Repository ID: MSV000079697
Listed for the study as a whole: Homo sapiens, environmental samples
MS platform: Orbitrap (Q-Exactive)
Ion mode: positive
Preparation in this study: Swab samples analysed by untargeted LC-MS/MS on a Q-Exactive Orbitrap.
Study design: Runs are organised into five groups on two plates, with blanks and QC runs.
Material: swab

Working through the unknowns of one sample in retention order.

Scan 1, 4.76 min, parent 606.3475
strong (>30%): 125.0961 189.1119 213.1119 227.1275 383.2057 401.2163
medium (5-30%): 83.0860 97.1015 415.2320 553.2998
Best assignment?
Tentative composition C29H52NO12+.
Fragment ions: 83.0860 C6H11+; 97.1015 C7H13+; 189.1119 C9H17O4+; 213.1119 C11H17O4+; 227.1275 C12H19O4+; 383.2057 C20H31O7+; 401.2163 C20H33O8+; 415.2320 C21H35O8+ (C8H17NO4 lost); 553.2998 C29H45O10+ (2 H2O + NH3 lost)

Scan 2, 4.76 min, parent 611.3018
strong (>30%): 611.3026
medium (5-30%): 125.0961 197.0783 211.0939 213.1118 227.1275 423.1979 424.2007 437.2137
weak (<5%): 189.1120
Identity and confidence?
Tentative composition C29H48NaO12+.
Fragment ions: 189.1120 C9H17O4+; 197.0783 C8H14NaO4+; 211.0939 C9H16NaO4+; 213.1118 C11H17O4+; 227.1275 C12H19O4+; 423.1979 C20H32NaO8+ (C9H16O4 lost); 437.2137 C21H34NaO8+ (C8H14O4 lost); 611.3026 C29H48NaO12+ precursor

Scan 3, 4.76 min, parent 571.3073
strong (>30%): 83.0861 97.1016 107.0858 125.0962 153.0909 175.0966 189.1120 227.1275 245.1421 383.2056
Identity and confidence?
Fragments with one fitting formula: 107.0858 C8H11+, 97.1016 C7H13+, 83.0861 C6H11+. Ranked ion formulas (unconfirmed): C24H47N2O13+ (95% of fragment height).

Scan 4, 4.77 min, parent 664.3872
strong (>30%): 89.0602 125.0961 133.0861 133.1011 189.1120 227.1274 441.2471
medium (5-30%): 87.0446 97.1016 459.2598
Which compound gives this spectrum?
Tentative composition C32H58NO13+. Estimated probability 0.80.
Fragment ions: 87.0446 C4H7O2+; 89.0602 C4H9O2+; 97.1016 C7H13+; 133.0861 C6H13O3+; 133.1011 C10H13+; 189.1120 C9H17O4+; 227.1274 C12H19O4+; 441.2471 C23H37O8+; 459.2598 C23H39O9+

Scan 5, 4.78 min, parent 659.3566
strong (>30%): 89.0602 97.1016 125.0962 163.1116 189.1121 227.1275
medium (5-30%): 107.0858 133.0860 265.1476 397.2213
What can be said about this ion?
Ranked ion formulas (unconfirmed): C40H51O8+ (91% of fragment height). If right, neutral C40H50O8, [M+H]+. If C40H51O8+: fragments: 397.2213 C21H33O7+, 227.1275 C12H19O4+, 189.1121 C9H17O4+, 163.1116 C11H15O+, 107.0858 C8H11+, 97.1016 C7H13+.

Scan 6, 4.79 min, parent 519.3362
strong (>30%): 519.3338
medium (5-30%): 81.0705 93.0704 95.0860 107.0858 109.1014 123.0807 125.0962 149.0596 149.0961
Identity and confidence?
Fragments with one fitting formula: 149.0961 C10H13O+, 109.1014 C8H13+, 107.0858 C8H11+, 95.0860 C7H11+, 93.0704 C7H9+, 81.0705 C6H9+.

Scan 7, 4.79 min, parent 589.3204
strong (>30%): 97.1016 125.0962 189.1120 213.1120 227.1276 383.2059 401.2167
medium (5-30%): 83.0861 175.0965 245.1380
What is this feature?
Tentative composition C29H49O12+.
Fragment ions: 83.0861 C6H11+; 97.1016 C7H13+; 175.0965 C8H15O4+; 189.1120 C9H17O4+; 213.1120 C11H17O4+; 227.1276 C12H19O4+; 245.1380 C12H21O5+; 383.2059 C20H31O7+; 401.2167 C20H33O8+ (C9H16O4 lost)

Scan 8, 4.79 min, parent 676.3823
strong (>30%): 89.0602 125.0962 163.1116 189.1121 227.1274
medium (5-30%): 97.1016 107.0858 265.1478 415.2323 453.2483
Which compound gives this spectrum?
Fragments with one fitting formula: 163.1116 C11H15O+, 107.0858 C8H11+, 97.1016 C7H13+, 89.0602 C4H9O2+. Possible markers: 89.0602 (polyethylene glycol unit).

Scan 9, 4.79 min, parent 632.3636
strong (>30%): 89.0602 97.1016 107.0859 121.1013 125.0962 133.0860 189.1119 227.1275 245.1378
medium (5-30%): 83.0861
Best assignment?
Ranked ion formulas (unconfirmed): C31H54NO12+ (92% of fragment height). If C31H54NO12+: main product ions: 245.1378 C12H21O5+, 227.1275 C12H19O4+, 189.1119 C9H17O4+, 133.0860 C6H13O3+, 121.1013 C9H13+, 107.0859 C8H11+, 97.1016 C7H13+, 89.0602 C4H9O2+, 83.0861 C6H11+.

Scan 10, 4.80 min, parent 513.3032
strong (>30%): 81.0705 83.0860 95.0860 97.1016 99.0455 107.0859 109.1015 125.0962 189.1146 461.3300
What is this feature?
Fragments with one fitting formula: 109.1015 C8H13+, 107.0859 C8H11+, 97.1016 C7H13+, 95.0860 C7H11+, 83.0860 C6H11+, 81.0705 C6H9+.

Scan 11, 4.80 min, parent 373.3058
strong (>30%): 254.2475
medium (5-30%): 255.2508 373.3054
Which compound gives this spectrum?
Likely CCCCCCCCCCCCCC(=O)NCCN(CCO)CC(=O)O or a close isomer (C20H40N2O4, [M+H]+). Likely class: Carboxylic acids and derivatives. Estimated probability 0.81.
Structure candidates for C20H40N2O4 [M+H]+, most likely first: CCCCCCCCCCCCCC(=O)NCCN(CCO)CC(=O)O (81%); none of these (19%)
Fragment ions: 254.2475 C16H32NO+ (C4H9NO3 lost); 373.3054 C20H41N2O4+ precursor

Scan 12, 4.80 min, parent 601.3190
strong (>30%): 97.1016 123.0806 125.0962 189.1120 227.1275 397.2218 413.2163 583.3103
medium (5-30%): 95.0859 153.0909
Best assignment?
C30H49O12+; most likely C30H48O12 as [M+H]+. No structure assigned. This scan alone may not settle the call. Estimated probability 0.79.
Fragment ions: 95.0859 C7H11+; 97.1016 C7H13+; 153.0909 C9H13O2+; 189.1120 C9H17O4+; 227.1275 C12H19O4+; 397.2218 C21H33O7+; 413.2163 C21H33O8+ (C9H16O4 lost); 583.3103 C30H47O11+ (H2O lost)

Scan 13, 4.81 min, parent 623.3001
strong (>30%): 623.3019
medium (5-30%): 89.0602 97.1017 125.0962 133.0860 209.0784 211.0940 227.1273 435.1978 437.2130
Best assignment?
Tentative composition C30H48NaO12+. Estimated probability 0.58.
Fragment ions: 89.0602 C4H9O2+; 97.1017 C7H13+; 133.0860 C6H13O3+; 209.0784 C9H14NaO4+; 211.0940 C9H16NaO4+; 227.1273 C12H19O4+; 435.1978 C21H32NaO8+ (C9H16O4 lost); 437.2130 C21H34NaO8+ (C9H14O4 lost); 623.3019 C30H48NaO12+ precursor

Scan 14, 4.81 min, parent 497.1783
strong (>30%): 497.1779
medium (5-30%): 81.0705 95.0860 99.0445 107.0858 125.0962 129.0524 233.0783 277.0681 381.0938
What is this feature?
Tentative composition C25H30NaO9+. Another ion of the same compound would help confirm this. Estimated probability 0.63.
Fragment ions: 81.0705 C6H9+; 95.0860 C7H11+; 99.0445 C5H7O2+; 107.0858 C8H11+; 129.0524 C4H10NaO3+; 233.0783 C11H14NaO4+; 277.0681 C12H14NaO6+; 381.0938 C19H18NaO7+ (C6H12O2 lost); 497.1779 C25H30NaO9+ precursor

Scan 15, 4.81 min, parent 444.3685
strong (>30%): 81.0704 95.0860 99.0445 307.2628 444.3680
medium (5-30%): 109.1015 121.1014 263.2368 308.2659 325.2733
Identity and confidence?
Ranked ion formulas (unconfirmed): C25H50NO5+ (68% of fragment height). If C25H50NO5+: assigned ions: 325.2733 C20H37O3+, 121.1014 C9H13+, 109.1015 C8H13+, 99.0445 C5H7O2+, 95.0860 C7H11+, 81.0704 C6H9+.

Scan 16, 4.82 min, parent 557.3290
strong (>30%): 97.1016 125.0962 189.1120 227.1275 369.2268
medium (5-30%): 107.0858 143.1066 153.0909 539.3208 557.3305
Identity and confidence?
Tentative composition C29H49O10+. Another ion of the same compound would help confirm this. Estimated probability 0.69.
Fragment ions: 97.1016 C7H13+; 107.0858 C8H11+; 143.1066 C8H15O2+; 153.0909 C9H13O2+; 189.1120 C9H17O4+; 227.1275 C12H19O4+; 369.2268 C20H33O6+ (C9H16O4 lost); 539.3208 C29H47O9+ (H2O lost); 557.3305 C29H49O10+ precursor

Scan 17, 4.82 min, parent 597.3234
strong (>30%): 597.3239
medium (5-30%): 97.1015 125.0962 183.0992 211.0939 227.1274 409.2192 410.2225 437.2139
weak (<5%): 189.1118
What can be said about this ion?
Tentative composition C29H50NaO11+.
Fragment ions: 97.1015 C7H13+; 183.0992 C8H16NaO3+; 189.1118 C9H17O4+; 211.0939 C9H16NaO4+; 227.1274 C12H19O4+; 409.2192 C20H34NaO7+ (C9H16O4 lost); 437.2139 C21H34NaO8+ (C8H16O3 lost); 597.3239 C29H50NaO11+ precursor

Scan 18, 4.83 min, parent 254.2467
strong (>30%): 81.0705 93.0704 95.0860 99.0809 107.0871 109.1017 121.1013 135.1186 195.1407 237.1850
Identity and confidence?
Fragments with one fitting formula: 109.1017 C8H13+, 99.0809 C6H11O+, 95.0860 C7H11+, 81.0705 C6H9+.

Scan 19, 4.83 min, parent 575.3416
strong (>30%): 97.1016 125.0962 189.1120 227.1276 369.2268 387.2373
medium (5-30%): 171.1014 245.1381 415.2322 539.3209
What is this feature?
Tentative composition C29H51O11+.
Fragment ions: 97.1016 C7H13+; 171.1014 C9H15O3+; 189.1120 C9H17O4+; 227.1276 C12H19O4+; 245.1381 C12H21O5+; 369.2268 C20H33O6+; 387.2373 C20H35O7+ (C9H16O4 lost); 415.2322 C21H35O8+ (C8H16O3 lost); 539.3209 C29H47O9+ (2 H2O lost)

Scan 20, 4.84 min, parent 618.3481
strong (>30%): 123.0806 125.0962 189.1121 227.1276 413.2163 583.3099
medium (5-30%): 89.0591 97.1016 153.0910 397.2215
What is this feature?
Tentative composition C30H52NO12+. Another ion of the same compound would help confirm this. Estimated probability 0.70.
Fragment ions: 89.0591 C4H9O2+; 97.1016 C7H13+; 153.0910 C9H13O2+; 189.1121 C9H17O4+; 227.1276 C12H19O4+; 397.2215 C21H33O7+; 413.2163 C21H33O8+; 583.3099 C30H47O11+ (H2O + NH3 lost)

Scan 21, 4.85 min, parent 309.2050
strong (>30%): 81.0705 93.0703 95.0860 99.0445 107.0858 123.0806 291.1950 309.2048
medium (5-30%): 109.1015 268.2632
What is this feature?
Tentatively the lipid FA 18:4;O2 (C18H28O4, [M+H]+). Estimated probability 0.56.
Fragment ions: 81.0705 C6H9+; 93.0703 C7H9+; 95.0860 C7H11+; 99.0445 C5H7O2+; 107.0858 C8H11+; 109.1015 C8H13+; 291.1950 C18H27O3+ (H2O lost); 309.2048 C18H29O4+ precursor

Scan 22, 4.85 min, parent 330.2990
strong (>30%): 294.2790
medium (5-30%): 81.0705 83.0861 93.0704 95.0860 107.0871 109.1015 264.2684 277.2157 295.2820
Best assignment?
Tentative composition C19H40NO3+. Estimated probability 0.77.
Fragment ions: 81.0705 C6H9+; 83.0861 C6H11+; 93.0704 C7H9+; 95.0860 C7H11+; 109.1015 C8H13+; 264.2684 C18H34N+ (CH6O3 lost); 294.2790 C19H36NO+ (2 H2O lost)

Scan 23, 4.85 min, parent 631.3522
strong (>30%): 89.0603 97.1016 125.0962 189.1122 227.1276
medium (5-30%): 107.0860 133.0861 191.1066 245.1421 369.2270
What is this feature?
Fragments with one fitting formula: 133.0861 C6H13O3+, 107.0860 C8H11+, 97.1016 C7H13+, 89.0603 C4H9O2+. Possible markers: 133.0861 (polyethylene glycol unit), 89.0603 (polyethylene glycol unit).

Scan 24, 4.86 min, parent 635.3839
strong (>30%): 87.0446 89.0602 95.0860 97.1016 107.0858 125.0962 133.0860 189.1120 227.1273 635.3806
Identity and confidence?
Tentative composition C31H56NO12+.

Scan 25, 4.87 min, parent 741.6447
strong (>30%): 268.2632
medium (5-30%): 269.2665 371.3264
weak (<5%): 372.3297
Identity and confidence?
Tentative composition C42H85N4O6+. Estimated probability 0.81.
Structure candidates for C21H42N2O3 [2M+H]+, most likely first: Myristamidopropyl betaine, CCCCCCCCCCCCCC(=O)NCCC[N+](C)(C)CC(=O)[O-] (30%); none of these (70%)
Fragment ions: 268.2632 C17H34NO+; 371.3264 C21H43N2O3+

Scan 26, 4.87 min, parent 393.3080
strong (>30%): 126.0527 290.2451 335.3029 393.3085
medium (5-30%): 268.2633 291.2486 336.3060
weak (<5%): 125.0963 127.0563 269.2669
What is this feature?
Likely Myristamidopropyl betaine, CCCCCCCCCCCCCC(=O)NCCC[N+](C)(C)CC(=O)[O-] or a close isomer (C21H42N2O3, [M+Na]+). Likely class: Carboxylic acids and derivatives. Estimated probability 0.72.
Structure candidates for C21H42N2O3 [M+Na]+, most likely first: Myristamidopropyl betaine, CCCCCCCCCCCCCC(=O)NCCC[N+](C)(C)CC(=O)[O-] (72%); none of these (28%)
Fragment ions: 126.0527 C4H9NNaO2+; 268.2633 C17H34NO+ (C4H8NNaO2 lost); 290.2451 C17H33NNaO+ (C4H9NO2 lost); 335.3029 C19H40N2NaO+ (C2H2O2 lost); 393.3085 C21H42N2NaO3+ precursor

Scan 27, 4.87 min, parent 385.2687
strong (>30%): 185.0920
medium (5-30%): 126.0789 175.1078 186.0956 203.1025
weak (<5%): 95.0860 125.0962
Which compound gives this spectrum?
Ranked ion formulas (unconfirmed): C20H37N2O5+ (89% of fragment height). If right, neutral C20H36N2O5, [M+H]+. If C20H37N2O5+: assigned ions: 203.1025 C8H15N2O4+, 185.0920 C8H13N2O3+, 175.1078 C7H15N2O3+, 95.0860 C7H11+.

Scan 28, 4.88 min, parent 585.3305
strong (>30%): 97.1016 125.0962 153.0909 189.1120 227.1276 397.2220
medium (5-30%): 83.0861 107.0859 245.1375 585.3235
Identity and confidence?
Fragments with one fitting formula: 107.0859 C8H11+, 97.1016 C7H13+, 83.0861 C6H11+.

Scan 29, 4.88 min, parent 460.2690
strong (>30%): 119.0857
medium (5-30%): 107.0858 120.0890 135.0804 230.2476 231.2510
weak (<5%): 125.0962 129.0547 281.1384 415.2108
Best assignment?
Tentative composition C26H38NO6+. This scan alone may not settle the call. Estimated probability 0.86.
Fragment ions: 107.0858 C8H11+; 119.0857 C9H11+; 135.0804 C9H11O+; 230.2476 C14H32NO+; 415.2108 C24H31O6+ (C2H7N lost)

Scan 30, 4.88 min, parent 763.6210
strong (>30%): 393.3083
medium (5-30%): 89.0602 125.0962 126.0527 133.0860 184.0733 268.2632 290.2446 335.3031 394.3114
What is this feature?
Fragments with one fitting formula: 133.0860 C6H13O3+, 89.0602 C4H9O2+. Possible markers: 89.0602 (polyethylene glycol unit).

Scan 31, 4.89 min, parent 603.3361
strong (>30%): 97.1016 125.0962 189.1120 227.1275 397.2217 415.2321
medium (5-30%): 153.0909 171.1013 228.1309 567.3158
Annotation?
Tentative composition C30H51O12+.
Fragment ions: 97.1016 C7H13+; 153.0909 C9H13O2+; 171.1013 C9H15O3+; 189.1120 C9H17O4+; 227.1275 C12H19O4+; 397.2217 C21H33O7+; 415.2321 C21H35O8+ (C9H16O4 lost); 567.3158 C30H47O10+ (2 H2O lost)

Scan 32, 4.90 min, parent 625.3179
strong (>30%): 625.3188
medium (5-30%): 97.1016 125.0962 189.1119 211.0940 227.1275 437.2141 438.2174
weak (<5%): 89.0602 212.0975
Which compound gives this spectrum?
Tentative composition C30H50NaO12+.
Fragment ions: 89.0602 C4H9O2+; 97.1016 C7H13+; 189.1119 C9H17O4+; 211.0940 C9H16NaO4+; 227.1275 C12H19O4+; 437.2141 C21H34NaO8+ (C9H16O4 lost); 625.3188 C30H50NaO12+ precursor

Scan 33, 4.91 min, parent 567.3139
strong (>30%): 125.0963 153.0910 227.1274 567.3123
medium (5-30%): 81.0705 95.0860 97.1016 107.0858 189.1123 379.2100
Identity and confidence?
C28H48NaO10+; most likely C28H48O10 as [M+Na]+. No structure assigned. Another ion of the same compound would help confirm this. Estimated probability 0.75.
Fragment ions: 81.0705 C6H9+; 95.0860 C7H11+; 97.1016 C7H13+; 107.0858 C8H11+; 153.0910 C9H13O2+; 189.1123 C9H17O4+; 227.1274 C12H19O4+; 379.2100 C19H32NaO6+ (C9H16O4 lost); 567.3123 C28H48NaO10+ precursor

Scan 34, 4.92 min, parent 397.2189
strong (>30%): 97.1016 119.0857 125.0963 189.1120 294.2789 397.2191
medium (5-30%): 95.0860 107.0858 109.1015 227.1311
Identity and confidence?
Fragments with one fitting formula: 119.0857 C9H11+, 109.1015 C8H13+, 107.0858 C8H11+, 97.1016 C7H13+, 95.0860 C7H11+.
